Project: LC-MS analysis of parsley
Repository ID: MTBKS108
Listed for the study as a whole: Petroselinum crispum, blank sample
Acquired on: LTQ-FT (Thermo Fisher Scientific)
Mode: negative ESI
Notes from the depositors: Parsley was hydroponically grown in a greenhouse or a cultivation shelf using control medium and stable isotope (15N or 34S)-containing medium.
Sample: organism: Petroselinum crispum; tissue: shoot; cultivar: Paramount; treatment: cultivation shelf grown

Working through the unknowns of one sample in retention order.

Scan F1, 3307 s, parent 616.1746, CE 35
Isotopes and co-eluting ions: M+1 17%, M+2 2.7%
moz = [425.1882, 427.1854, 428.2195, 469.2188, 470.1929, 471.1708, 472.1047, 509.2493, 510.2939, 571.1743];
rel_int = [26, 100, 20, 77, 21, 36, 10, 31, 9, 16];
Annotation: Best ion formula, uncertain: C30H31O14-. The selected precursor is its M+1 isotope peak.

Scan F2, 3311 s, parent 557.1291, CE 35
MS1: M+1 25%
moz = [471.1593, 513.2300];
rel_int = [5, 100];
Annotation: Best ion formula, uncertain: C27H25O13-. A better scan would help confirm this. Much of the strong signal is not assigned to this ion.

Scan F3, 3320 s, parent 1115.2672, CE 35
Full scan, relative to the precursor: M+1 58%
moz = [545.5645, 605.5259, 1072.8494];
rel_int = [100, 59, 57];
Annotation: Best ion formula, uncertain: C54H51O26-. Much of the strong signal is not assigned to this ion.

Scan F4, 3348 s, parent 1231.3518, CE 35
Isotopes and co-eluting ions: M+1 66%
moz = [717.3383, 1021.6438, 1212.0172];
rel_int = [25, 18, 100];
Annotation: Best ion formula, uncertain: C60H63O28-. Another ion of the same compound would help confirm this. Much of the strong signal is not assigned to this ion.

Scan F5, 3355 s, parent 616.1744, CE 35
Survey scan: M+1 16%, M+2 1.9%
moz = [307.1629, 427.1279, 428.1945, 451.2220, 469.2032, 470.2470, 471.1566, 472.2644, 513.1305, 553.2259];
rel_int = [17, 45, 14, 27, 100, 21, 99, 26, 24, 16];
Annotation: Best ion formula, uncertain: C30H31O14-. The selected precursor is its M+1 isotope peak.

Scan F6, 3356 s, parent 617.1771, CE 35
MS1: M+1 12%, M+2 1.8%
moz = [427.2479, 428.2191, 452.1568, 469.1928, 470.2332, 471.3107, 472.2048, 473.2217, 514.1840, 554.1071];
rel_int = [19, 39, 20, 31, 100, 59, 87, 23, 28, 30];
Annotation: Best ion formula, uncertain: C30H31O14-. The selected precursor is its M+2 isotope peak.

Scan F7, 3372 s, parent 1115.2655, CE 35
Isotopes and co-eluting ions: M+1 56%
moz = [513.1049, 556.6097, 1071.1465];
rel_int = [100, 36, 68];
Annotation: Best ion formula, uncertain: C54H51O26-. Much of the strong signal is not assigned to this ion.

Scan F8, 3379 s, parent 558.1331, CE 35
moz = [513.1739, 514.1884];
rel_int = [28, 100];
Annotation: Best ion formula, uncertain: C27H25O13-. The selected precursor is its M+1 isotope peak.

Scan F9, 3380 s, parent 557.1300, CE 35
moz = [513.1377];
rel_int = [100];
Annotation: Best ion formula, uncertain: C27H25O13-. A better scan would help confirm this.

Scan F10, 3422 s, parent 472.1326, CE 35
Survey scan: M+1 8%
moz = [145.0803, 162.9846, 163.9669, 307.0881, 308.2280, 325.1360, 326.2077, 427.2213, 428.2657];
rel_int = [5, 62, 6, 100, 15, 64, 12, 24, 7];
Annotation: Best ion formula, uncertain: C24H23O10-. The selected precursor is its M+1 isotope peak.

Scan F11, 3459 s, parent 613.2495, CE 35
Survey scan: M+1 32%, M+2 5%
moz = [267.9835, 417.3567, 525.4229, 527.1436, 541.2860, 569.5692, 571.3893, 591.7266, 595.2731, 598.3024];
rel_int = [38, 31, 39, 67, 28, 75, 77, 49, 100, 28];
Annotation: Best ion formula, uncertain: C29H41O14-. Much of the strong signal is not assigned to this ion.

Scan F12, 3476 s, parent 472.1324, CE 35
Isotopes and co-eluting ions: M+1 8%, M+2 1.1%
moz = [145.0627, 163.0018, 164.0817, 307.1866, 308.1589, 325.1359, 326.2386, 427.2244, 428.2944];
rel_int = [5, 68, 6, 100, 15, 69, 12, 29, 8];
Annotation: Best ion formula, uncertain: C24H23O10-. The selected precursor is its M+1 isotope peak.

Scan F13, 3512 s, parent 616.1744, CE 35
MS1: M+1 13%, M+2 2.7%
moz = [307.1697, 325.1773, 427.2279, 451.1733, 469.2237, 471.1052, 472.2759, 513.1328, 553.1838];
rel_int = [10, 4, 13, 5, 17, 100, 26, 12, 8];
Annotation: Best ion formula, uncertain: C30H31O14-. The selected precursor is its M+1 isotope peak.

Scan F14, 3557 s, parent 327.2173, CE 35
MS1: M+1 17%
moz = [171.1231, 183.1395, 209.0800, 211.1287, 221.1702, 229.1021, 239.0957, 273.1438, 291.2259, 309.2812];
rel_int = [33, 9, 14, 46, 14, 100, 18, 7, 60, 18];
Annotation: Best ion formula, uncertain: C18H31O5-. A better scan would help confirm this. Much of the strong signal is not assigned to this ion.

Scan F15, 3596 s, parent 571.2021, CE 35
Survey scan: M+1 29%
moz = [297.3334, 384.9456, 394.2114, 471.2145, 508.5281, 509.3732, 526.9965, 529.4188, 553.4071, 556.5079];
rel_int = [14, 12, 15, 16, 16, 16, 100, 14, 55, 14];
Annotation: Best ion formula, uncertain: C26H35O14-. A better scan would help confirm this. Much of the strong signal is not assigned to this ion.
